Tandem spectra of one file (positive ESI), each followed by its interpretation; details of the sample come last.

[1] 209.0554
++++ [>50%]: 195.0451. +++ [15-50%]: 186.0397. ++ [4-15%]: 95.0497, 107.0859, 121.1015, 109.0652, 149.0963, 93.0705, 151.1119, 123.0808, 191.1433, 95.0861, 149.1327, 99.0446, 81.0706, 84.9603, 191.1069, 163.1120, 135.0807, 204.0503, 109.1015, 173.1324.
Low-mass fragments fit 109.0652 C7H9O+, 99.0446 C5H7O2+, 95.0497 C6H7O+. No confident formula. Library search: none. RT 8.4 min.

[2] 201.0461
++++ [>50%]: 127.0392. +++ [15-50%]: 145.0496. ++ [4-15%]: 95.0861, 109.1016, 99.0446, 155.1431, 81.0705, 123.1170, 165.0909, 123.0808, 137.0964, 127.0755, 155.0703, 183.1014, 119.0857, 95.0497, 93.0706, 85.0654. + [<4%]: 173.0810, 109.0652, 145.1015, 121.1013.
Low-mass fragments fit 155.0703 C8H11O3+, 127.0755 C7H11O2+, 127.0392 C6H7O3+. No confident formula. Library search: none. RT 8.4 min.

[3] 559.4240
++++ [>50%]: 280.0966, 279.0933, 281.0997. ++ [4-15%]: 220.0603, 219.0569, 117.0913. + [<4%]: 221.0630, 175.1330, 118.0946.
Tentative composition C27H60NO10+. What was isolated is the M+1 isotope of that ion. RT 8.4 min.

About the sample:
Study organism: Lingulodinium
Mass spectrometer: Q Exactive
Sample: method: positive mode; material: sea spray aerosol (PPL extracted); setting: coastal pier, red tide bloom
Title: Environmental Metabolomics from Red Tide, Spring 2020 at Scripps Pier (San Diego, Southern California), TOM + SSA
